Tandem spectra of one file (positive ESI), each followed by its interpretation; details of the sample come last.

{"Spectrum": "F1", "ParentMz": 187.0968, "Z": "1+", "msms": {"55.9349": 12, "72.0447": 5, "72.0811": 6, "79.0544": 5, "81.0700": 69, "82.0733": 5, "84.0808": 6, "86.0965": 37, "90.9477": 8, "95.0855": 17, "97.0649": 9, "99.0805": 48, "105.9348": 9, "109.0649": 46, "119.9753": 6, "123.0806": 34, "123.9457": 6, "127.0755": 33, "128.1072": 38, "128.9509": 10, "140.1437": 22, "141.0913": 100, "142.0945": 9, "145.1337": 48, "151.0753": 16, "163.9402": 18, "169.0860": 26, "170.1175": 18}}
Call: Precursor loses H2O to 169.0860, CH2O2 to 141.0913, C2H4O2 to 127.0755, CH2O2 + H2O to 123.0806. Small ions: 141.0913 C8H13O2+, 127.0755 C7H11O2+, 123.0806 C8H11O+, 109.0649 C7H9O+, 99.0805 C6H11O+, 97.0649 C6H9O+, 95.0855 C7H11+, 84.0808 C5H10N+, 81.0700 C6H9+. Eluted at 0.8 min.

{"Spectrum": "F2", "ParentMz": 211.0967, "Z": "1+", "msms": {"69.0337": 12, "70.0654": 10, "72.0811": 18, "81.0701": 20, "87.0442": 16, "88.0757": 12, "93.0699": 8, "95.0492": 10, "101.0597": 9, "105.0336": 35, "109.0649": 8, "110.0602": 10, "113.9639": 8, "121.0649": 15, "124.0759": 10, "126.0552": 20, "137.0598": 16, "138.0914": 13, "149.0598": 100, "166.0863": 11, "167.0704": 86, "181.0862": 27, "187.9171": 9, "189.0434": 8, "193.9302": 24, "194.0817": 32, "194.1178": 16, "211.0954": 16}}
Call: Precursor loses CH2O to 181.0862. Small ions: 138.0914 C8H12NO+, 121.0649 C8H9O+, 109.0649 C7H9O+, 101.0597 C5H9O2+, 95.0492 C6H7O+, 93.0699 C7H9+, 88.0757 C4H10NO+, 87.0442 C4H7O2+, 81.0701 C6H9+, 72.0811 C4H10N+, 70.0654 C4H8N+, 69.0337 C4H5O+. Eluted at 0.8 min.

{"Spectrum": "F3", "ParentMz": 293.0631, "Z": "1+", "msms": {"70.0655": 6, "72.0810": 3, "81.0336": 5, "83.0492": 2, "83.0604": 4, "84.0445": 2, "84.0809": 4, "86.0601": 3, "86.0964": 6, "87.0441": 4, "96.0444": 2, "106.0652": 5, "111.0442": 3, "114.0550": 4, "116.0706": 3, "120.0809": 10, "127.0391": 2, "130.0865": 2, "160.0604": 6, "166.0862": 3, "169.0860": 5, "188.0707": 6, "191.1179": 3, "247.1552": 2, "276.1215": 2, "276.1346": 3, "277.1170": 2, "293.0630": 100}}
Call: Small ions: 130.0865 C6H12NO2+, 127.0391 C6H7O3+, 116.0706 C5H10NO2+, 114.0550 C5H8NO2+, 111.0442 C6H7O2+, 106.0652 C7H8N+, 96.0444 C5H6NO+, 87.0441 C4H7O2+, 86.0964 C5H12N+, 86.0601 C4H8NO+, 84.0809 C5H10N+, 84.0445 C4H6NO+, 83.0604 C4H7N2+, 83.0492 C5H7O+, 81.0336 C5H5O+, 72.0810 C4H10N+, 70.0655 C4H8N+. Eluted at 0.9 min.

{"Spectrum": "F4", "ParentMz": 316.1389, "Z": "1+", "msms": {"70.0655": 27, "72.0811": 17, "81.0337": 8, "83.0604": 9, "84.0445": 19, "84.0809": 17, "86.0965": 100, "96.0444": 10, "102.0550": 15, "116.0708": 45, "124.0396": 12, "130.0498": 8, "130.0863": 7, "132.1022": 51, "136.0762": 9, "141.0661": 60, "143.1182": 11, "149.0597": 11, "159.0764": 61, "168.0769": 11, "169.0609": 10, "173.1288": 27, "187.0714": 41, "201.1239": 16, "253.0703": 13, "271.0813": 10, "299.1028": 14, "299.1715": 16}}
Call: Ion formula probably C14H22NO7+. A better scan would help confirm this. Eluted at 0.9 min.
Peaks:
  271.0813 C12H15O7+ (C2H7N lost)
  253.0703 C12H13O6+ (C2H9NO lost)
  149.0597 C9H9O2+
  136.0762 C8H10NO+
  132.1022 C6H14NO2+
  130.0863 C6H12NO2+
  130.0498 C5H8NO3+
  124.0396 C6H6NO2+
  116.0708 C5H10NO2+
  102.0550 C4H8NO2+
  96.0444 C5H6NO+
  86.0965 C5H12N+
  84.0809 C5H10N+
  84.0445 C4H6NO+
  81.0337 C5H5O+
  72.0811 C4H10N+
  70.0655 C4H8N+

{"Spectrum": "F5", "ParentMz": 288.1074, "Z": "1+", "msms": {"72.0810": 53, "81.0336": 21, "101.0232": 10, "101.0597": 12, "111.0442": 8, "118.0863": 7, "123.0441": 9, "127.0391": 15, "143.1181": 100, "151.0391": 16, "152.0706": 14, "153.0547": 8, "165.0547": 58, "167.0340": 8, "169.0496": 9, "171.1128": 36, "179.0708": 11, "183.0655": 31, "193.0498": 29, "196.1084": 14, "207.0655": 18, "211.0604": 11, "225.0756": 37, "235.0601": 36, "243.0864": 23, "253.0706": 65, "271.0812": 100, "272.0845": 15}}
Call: Composition C12H18NO7+; not identified further. Eluted at 0.9 min.
Peaks:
  271.0812 C12H15O7+ (NH3 lost)
  253.0706 C12H13O6+ (H2O + NH3 lost)
  243.0864 C11H15O6+ (CH3NO lost)
  235.0601 C12H11O5+ (2 H2O + NH3 lost)
  225.0756 C11H13O5+ (CH5NO2 lost)
  211.0604 C10H11O5+ (C2H7NO2 lost)
  207.0655 C11H11O4+ (CH7NO3 lost)
  193.0498 C10H9O4+ (C2H9NO3 lost)
  183.0655 C9H11O4+
  179.0708 C10H11O3+
  169.0496 C8H9O4+
  167.0340 C8H7O4+
  165.0547 C9H9O3+
  153.0547 C8H9O3+
  152.0706 C8H10NO2+
  151.0391 C8H7O3+
  127.0391 C6H7O3+
  123.0441 C7H7O2+
  111.0442 C6H7O2+
  101.0597 C5H9O2+
  101.0232 C4H5O3+
  81.0336 C5H5O+

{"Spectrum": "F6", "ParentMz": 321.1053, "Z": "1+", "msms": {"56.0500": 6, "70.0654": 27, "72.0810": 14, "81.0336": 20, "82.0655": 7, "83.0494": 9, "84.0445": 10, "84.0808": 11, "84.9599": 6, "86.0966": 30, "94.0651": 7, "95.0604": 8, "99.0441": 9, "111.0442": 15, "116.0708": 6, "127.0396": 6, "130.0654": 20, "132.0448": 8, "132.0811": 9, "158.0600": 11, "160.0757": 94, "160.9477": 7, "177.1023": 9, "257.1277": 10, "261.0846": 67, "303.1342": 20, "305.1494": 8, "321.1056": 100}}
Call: Ion formula probably C13H18N2NaO6+. A better scan would help confirm this. Eluted at 0.9 min.
Peaks:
  321.1056 C13H18N2NaO6+ (precursor)
  261.0846 C11H14N2NaO4+ (C2H4O2 lost)
  177.1023 C10H13N2O+
  160.0757 C10H10NO+
  158.0600 C10H8NO+
  132.0811 C9H10N+
  132.0448 C8H6NO+
  130.0654 C9H8N+
  127.0396 C6H7O3+
  116.0708 C5H10NO2+
  111.0442 C6H7O2+
  99.0441 C5H7O2+
  95.0604 C5H7N2+
  94.0651 C6H8N+
  86.0966 C5H12N+
  84.0808 C5H10N+
  84.0445 C4H6NO+
  83.0494 C5H7O+
  82.0655 C5H8N+
  81.0336 C5H5O+
  72.0810 C4H10N+
  70.0654 C4H8N+
  56.0500 C3H6N+

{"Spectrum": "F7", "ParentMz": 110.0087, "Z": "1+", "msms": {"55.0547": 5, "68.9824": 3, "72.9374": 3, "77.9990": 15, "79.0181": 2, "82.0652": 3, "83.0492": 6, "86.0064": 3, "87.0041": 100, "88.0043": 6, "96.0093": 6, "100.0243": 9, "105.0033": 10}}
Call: Likely magnesium adduct ion: MgC3H4NO2+. Eluted at 0.9 min.

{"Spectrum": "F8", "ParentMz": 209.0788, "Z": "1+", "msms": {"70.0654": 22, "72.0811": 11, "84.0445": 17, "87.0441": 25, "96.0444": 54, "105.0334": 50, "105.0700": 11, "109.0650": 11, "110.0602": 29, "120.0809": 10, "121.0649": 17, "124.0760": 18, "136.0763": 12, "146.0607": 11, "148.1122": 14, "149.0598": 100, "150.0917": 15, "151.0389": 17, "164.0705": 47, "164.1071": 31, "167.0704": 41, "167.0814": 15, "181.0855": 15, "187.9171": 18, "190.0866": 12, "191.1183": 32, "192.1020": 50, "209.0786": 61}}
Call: Small ions: 136.0763 C8H10NO+, 109.0650 C7H9O+, 87.0441 C4H7O2+, 84.0445 C4H6NO+, 72.0811 C4H10N+, 70.0654 C4H8N+. Eluted at 0.9 min.

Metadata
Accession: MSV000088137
